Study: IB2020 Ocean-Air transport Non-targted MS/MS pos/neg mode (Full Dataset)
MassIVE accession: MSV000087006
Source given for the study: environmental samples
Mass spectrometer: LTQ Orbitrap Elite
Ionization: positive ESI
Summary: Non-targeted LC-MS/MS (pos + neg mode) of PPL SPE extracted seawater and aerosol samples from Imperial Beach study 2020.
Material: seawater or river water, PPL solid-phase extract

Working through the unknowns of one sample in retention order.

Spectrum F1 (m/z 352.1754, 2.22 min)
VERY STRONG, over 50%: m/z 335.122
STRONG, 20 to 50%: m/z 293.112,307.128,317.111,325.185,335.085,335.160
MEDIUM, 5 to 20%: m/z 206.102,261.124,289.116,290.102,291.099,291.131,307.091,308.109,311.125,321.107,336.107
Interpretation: Likely metal adduct ion. Estimated probability 0.83.

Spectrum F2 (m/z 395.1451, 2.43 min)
VERY STRONG, over 50%: m/z 395.141 [precursor]
STRONG, 20 to 50%: m/z 377.132 [C18H21N2O7+ (loss of H2O)],377.171
MEDIUM, 5 to 20%: m/z 245.114,317.111 [C16H17N2O5+ (loss of C2H6O3)],321.106 [C15H17N2O6+ (loss of C3H6O2)],331.125 [C14H21NO8+•],332.113,333.143 [C17H21N2O5+ (loss of CH2O3)],335.122 [C16H19N2O6+ (loss of C2H4O2)],349.099,349.138 [C17H21N2O6+ (loss of CH2O2)],359.120,360.107,363.116,367.147 [C17H23N2O7+ (loss of CO)],377.092,378.115
Interpretation: Best ion formula, uncertain: C18H23N2O8+. A better scan would help confirm this. Estimated probability 0.82.

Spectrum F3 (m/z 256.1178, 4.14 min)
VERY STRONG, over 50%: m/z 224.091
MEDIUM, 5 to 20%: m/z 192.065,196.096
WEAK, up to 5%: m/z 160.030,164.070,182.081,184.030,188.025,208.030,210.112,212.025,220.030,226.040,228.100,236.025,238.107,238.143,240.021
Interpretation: Probably not a sample metabolite as such: calcium adduct ion, CaC9H23NO3Na+. Estimated probability 0.58.

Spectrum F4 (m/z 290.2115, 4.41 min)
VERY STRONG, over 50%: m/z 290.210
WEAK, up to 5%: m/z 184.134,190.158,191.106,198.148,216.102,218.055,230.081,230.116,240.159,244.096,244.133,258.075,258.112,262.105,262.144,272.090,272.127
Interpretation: Ion formula C18H28NO2+; adduct and structure open. A better scan would help confirm this.

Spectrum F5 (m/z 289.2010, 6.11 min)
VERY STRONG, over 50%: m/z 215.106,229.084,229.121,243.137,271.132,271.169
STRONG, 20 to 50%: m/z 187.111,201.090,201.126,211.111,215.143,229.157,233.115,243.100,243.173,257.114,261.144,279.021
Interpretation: Ion formula C15H29O5+; adduct and structure open. This ion alone may not settle the call.

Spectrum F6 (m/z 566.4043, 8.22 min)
VERY STRONG, over 50%: m/z 324.216 [C18H30NO4+],548.392 [C32H54NO6+ (loss of H2O)],566.403 [precursor]
STRONG, 20 to 50%: m/z 225.163 [C17H21+],310.200 [C17H28NO4+],438.298
MEDIUM, 5 to 20%: m/z 148.111 [C10H14N+],170.117 [C9H16NO2+],211.148 [C16H19+],223.149,236.163 [C14H22NO2+],240.175,254.189 [C18H24N+],296.220,306.206 [C18H28NO3+],322.252,420.288,530.385
Interpretation: Best ion formula, uncertain: C32H56NO7+. Estimated probability 0.65.

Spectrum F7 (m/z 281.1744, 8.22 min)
VERY STRONG, over 50%: m/z 281.174 [precursor]
STRONG, 20 to 50%: m/z 117.054 [C5H9O3+],179.142 [C12H19O+]
MEDIUM, 5 to 20%: m/z 207.102,207.137 [C13H19O2+ (loss of C3H6O2)],221.113,221.134,235.150,253.122,253.158,263.161
WEAK, up to 5%: m/z 165.127 [C11H17O+],189.091,225.127,239.106,239.143,249.112,263.142
Interpretation: Best ion formula, uncertain: C16H25O4+. This ion alone may not settle the call. Estimated probability 0.77.

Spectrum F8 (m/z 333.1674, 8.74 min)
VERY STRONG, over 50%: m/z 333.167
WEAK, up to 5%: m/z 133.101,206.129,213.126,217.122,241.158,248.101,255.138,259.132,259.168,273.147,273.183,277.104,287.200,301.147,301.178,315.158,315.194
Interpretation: Probably not a sample metabolite as such: calcium adduct ion, CaC17H29N2S+. Estimated probability 0.53.

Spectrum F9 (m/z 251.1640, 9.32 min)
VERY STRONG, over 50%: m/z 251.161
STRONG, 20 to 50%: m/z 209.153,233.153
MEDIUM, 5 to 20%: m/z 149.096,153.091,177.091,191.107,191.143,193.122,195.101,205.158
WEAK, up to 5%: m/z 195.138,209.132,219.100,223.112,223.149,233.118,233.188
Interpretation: Neutral losses: H2O to 233.153, C2H2O to 209.153, CH2O2 to 205.158, C2H4O2 to 191.143. Tentative formulas, best first: C15H23O3+ (score 0.96, explains 60%). The first would be C15H22O3 as [M+H]+. If C15H23O3+: peaks explained: 233.153 C15H21O2+, 209.153 C13H21O2+, 205.158 C14H21O+, 195.101 C11H15O3+, 193.122 C12H17O2+, 191.143 C13H19O+, 191.107 C12H15O2+, 177.091 C11H13O2+, 153.091 C9H13O2+, 149.096 C10H13O+.

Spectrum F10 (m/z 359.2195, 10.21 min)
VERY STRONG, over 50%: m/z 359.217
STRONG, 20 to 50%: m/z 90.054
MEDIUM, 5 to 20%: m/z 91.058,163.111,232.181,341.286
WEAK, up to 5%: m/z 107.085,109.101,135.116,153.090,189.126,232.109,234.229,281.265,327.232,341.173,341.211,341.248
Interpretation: Ion formula C20H32NaO4+; adduct and structure open. This ion alone may not settle the call.

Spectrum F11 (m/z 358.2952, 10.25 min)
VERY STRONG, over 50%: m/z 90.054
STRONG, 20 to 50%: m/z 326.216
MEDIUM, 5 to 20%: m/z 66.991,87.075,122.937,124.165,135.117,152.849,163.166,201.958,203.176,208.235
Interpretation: Best ion formula, uncertain: C20H40NO4+.

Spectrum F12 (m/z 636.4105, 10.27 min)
VERY STRONG, over 50%: m/z 237.111 [C13H17O4+]
STRONG, 20 to 50%: m/z 184.073,293.173 [C17H25O4+]
MEDIUM, 5 to 20%: m/z 207.929,209.117 [C12H17O3+],329.091,517.102,519.312
WEAK, up to 5%: m/z 81.026,163.112 [C11H15O+],175.110 [C12H15O+],198.977,302.872,304.725,323.104 [C23H15O2+],357.910,463.539,554.865
Interpretation: Ion C35H58NO9+, likely [M+NH4]+ of C35H54O9; structure open. This ion alone may not settle the call. Estimated probability 0.77.

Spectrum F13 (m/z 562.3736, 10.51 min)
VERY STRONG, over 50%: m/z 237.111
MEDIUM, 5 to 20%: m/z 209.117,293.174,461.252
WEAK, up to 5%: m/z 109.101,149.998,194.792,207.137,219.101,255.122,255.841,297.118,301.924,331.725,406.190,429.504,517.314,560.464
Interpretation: Tentative formulas, best first: C32H52NO7+ (score 0.84, explains 69%). If C32H52NO7+: fragments: 517.314 C30H45O7+, 461.252 C26H37O7+, 293.174 C17H25O4+, 237.111 C13H17O4+, 209.117 C12H17O3+.

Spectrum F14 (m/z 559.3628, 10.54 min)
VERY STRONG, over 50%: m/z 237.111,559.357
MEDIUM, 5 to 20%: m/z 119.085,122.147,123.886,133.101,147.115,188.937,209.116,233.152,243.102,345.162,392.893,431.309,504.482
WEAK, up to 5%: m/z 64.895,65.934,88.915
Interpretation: By mass alone: 133.101 C10H13+, 119.085 C9H11+.
